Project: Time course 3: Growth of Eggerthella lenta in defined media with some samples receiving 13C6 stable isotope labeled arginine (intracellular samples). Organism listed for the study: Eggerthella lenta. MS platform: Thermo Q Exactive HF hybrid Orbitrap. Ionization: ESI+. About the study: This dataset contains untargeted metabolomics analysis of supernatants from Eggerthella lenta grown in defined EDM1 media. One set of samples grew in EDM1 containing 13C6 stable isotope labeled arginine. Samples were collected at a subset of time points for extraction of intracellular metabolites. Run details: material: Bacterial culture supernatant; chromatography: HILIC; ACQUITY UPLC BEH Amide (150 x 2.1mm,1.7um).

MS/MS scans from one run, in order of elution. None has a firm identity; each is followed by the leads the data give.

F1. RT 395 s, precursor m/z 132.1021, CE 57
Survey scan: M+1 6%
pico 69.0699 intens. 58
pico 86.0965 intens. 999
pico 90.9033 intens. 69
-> C6H14NO2+; most likely C6H13NO2 as [M+H]+. No structure assigned. Class: Carboxylic acids and derivatives. (p = 0.82).
Fragment ions: 69.0699 = C5H9+; 86.0965 = C5H12N+
Candidates for C6H13NO2 [M+H]+, with the chance of each: Leucine, CC(C)CC(N)C(=O)O (0.36); Isoleucine, CCC(C)C(N)C(=O)O (0.08); Norleucine, CCCCC(N)C(=O)O (0.04); not listed (0.52)

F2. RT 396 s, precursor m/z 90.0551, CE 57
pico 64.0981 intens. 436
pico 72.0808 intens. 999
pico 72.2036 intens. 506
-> The ion is C3H8NO2+. This scan alone may not settle the call. Some main peaks are unassigned, so the spectrum may be mixed.

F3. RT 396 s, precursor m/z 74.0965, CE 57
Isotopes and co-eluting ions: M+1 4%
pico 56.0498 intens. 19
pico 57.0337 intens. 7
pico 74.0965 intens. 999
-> The ion is C4H12N+.

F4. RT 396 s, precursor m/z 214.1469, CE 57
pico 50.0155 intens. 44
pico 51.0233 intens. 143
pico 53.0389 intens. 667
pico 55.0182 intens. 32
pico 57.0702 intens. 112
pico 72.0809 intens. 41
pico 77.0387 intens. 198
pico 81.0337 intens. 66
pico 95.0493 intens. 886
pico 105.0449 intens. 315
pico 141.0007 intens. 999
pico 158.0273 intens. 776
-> No confident formula. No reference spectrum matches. The spectrum may be mixed.

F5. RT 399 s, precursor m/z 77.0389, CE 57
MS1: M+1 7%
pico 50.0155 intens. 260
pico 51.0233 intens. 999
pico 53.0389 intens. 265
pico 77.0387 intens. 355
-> Best ion formula, uncertain: C6H5+. May be an in-source fragment. (p = 0.67).
Fragment ions: 50.0155 = C4H2+•; 51.0233 = C4H3+; 77.0387 = C6H5+ (precursor)

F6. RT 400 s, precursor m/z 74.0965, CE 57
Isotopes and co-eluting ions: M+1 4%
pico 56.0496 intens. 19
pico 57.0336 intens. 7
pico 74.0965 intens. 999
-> The ion is C4H12N+.

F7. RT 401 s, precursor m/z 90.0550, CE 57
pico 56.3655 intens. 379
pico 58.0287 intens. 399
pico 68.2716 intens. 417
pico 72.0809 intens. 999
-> Best ion formula, uncertain: C3H8NO2+. Some main peaks are unassigned, so the spectrum may be mixed.

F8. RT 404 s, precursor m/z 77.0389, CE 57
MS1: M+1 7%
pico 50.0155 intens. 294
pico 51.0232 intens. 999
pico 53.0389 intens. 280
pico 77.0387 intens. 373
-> The ion is C6H5+. May be an in-source fragment. (p = 0.91).
Fragment ions: 50.0155 = C4H2+•; 51.0232 = C4H3+; 77.0387 = C6H5+ (precursor)

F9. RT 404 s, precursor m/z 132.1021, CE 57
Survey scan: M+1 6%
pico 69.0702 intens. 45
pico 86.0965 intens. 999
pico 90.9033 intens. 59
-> C6H14NO2+; most likely C6H13NO2 as [M+H]+. No structure assigned. Class: Carboxylic acids and derivatives. (p = 0.78).
Fragment ions: 69.0702 = C5H9+; 86.0965 = C5H12N+
Candidates for C6H13NO2 [M+H]+, with the chance of each: Leucine, CC(C)CC(N)C(=O)O (0.36); Isoleucine, CCC(C)C(N)C(=O)O (0.07); Norleucine, CCCCC(N)C(=O)O (0.03); not listed (0.54)

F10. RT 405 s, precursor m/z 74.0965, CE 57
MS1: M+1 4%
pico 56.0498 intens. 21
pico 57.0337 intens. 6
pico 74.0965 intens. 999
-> The ion is C4H12N+.

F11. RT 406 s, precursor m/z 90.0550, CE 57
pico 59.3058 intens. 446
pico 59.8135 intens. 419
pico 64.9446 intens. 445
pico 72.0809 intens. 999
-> The ion is C3H8NO2+. This scan alone may not settle the call. Some main peaks are unassigned, so the spectrum may be mixed.

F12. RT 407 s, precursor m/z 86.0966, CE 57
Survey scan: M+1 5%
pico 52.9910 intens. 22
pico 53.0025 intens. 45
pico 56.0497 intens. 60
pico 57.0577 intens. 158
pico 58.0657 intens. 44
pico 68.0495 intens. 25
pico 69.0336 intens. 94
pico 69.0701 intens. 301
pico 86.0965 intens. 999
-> C5H12N+; most likely C5H11N as [M+H]+. No structure assigned. (p = 0.80).
Fragment ions: 56.0497 = C3H6N+; 58.0657 = C3H8N+; 69.0701 = C5H9+; 86.0965 = C5H12N+ (precursor)
Candidates for C5H11N [M+H]+, with the chance of each: pentan-2-imine, CCCC(C)=N (0.07); Piperidine, C1CCNCC1 (0.07); not listed (0.86)

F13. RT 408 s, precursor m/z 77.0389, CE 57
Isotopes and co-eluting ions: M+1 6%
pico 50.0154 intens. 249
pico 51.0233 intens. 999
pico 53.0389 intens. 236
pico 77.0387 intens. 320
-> The ion is C6H5+. May be an in-source fragment. (p = 0.91).
Fragment ions: 50.0154 = C4H2+•; 51.0233 = C4H3+; 77.0387 = C6H5+ (precursor)

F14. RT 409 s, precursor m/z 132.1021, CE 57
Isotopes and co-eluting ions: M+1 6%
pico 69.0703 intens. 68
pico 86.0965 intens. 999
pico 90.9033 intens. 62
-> C6H14NO2+; most likely C6H13NO2 as [M+H]+. No structure assigned. Class: Carboxylic acids and derivatives. (p = 0.78).
Fragment ions: 69.0703 = C5H9+; 86.0965 = C5H12N+
Candidates for C6H13NO2 [M+H]+, with the chance of each: Leucine, CC(C)CC(N)C(=O)O (0.36); Isoleucine, CCC(C)C(N)C(=O)O (0.10); Norleucine, CCCCC(N)C(=O)O (0.04); not listed (0.50)

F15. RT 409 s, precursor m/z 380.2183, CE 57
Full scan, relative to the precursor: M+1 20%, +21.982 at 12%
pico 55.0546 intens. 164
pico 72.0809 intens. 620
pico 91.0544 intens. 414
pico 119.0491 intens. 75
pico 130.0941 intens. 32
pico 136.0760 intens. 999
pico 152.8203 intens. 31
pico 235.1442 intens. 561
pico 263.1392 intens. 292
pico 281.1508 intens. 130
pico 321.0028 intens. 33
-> [M+H]+ of C19H29N3O5; a weak lead is Tyr-Val-Val, CC(C)C(NC(=O)C(NC(=O)C(N)Cc1ccc(O)cc1)C(C)C)C(=O)O or something close to it. (p = 0.52).
Fragment ions: 55.0546 = C4H7+; 72.0809 = C4H10N+; 91.0544 = C7H7+; 119.0491 = C8H7O+; 136.0760 = C8H10NO+; 235.1442 = C13H19N2O2+; 263.1392 = C14H19N2O3+; 281.1508 = C14H21N2O4+
Candidates for C19H29N3O5 [M+H]+, with the chance of each: Val-tyr-val, CC(C)C(N)C(=O)NC(Cc1ccc(O)cc1)C(=O)NC(C(=O)O)C(C)C (0.23); Tyr-Val-Val, CC(C)C(NC(=O)C(NC(=O)C(N)Cc1ccc(O)cc1)C(C)C)C(=O)O (0.07); not listed (0.70)
